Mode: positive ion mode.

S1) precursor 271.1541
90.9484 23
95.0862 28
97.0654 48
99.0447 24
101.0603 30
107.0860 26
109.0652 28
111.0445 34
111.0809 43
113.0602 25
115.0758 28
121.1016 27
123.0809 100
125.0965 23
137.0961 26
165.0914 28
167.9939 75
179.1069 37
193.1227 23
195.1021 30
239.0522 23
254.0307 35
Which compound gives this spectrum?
Main product ions: 195.1021 C11H15O3+, 179.1069 C11H15O2+, 123.0809 C8H11O+, 111.0809 C7H11O+, 111.0445 C6H7O2+, 97.0654 C6H9O+. Ion C14H23O5+, likely [M+H]+ of C14H22O5; structure open. tR 10.9 min.

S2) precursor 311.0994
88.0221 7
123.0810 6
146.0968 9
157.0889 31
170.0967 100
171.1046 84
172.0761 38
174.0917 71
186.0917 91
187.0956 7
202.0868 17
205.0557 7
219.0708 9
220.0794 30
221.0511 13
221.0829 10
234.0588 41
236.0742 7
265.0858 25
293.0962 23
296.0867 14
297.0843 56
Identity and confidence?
Ranked ion formulas (unconfirmed): C12H15N4O6+, score 0.37. Low-mass fragments fit 146.0968 C10H12N+, 123.0810 C8H11O+. tR 10.9 min.

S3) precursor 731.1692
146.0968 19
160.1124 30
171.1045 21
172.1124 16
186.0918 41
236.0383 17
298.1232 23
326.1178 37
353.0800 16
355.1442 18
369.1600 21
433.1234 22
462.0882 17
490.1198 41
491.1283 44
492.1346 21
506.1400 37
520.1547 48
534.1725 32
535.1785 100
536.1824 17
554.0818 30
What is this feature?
Low-mass fragments fit 172.1124 C12H14N+, 160.1124 C11H14N+, 146.0968 C10H12N+. tR 10.9 min.

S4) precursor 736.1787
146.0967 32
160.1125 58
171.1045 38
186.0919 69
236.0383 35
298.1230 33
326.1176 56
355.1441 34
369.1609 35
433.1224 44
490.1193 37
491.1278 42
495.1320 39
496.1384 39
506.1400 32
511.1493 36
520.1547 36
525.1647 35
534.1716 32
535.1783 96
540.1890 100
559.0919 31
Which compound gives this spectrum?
Low-mass fragments fit 160.1125 C11H14N+, 146.0967 C10H12N+. tR 10.9 min.

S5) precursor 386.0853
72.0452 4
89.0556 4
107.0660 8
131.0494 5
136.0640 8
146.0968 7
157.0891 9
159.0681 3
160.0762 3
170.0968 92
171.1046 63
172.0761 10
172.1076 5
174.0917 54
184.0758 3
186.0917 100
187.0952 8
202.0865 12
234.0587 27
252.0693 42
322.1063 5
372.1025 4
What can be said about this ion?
Ranked ion formulas (unconfirmed): C17H17NNaO8+, score 0.40. Low-mass fragments fit 146.0968 C10H12N+. tR 10.9 min.

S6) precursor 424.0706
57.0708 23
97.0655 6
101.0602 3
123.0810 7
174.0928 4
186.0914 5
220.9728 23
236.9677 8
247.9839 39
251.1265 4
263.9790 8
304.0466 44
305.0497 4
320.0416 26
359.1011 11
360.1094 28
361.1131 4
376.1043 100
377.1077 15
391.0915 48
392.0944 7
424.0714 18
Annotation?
Ranked ion formulas (unconfirmed): C13H23NNaO9S2+, score 0.14. Low-mass fragments fit 123.0810 C8H11O+, 97.0655 C6H9O+, 57.0708 C4H9+. tR 10.9 min.

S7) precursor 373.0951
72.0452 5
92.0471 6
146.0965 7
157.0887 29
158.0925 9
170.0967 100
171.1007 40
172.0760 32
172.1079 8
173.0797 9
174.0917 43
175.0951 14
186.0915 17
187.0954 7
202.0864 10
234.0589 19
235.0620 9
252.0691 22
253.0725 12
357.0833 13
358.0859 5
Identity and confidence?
Low-mass fragments fit 146.0965 C10H12N+. tR 10.9 min.

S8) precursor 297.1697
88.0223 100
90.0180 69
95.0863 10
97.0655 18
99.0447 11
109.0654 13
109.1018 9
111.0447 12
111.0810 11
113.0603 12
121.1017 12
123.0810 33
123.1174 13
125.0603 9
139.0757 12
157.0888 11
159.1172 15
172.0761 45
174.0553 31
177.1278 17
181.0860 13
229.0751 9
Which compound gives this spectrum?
Low-mass fragments fit 159.1172 C12H15+, 123.1174 C9H15+, 123.0810 C8H11O+, 109.0654 C7H9O+, 97.0655 C6H9O+. tR 11.0 min.

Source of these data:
Source given for the study: environmental samples
This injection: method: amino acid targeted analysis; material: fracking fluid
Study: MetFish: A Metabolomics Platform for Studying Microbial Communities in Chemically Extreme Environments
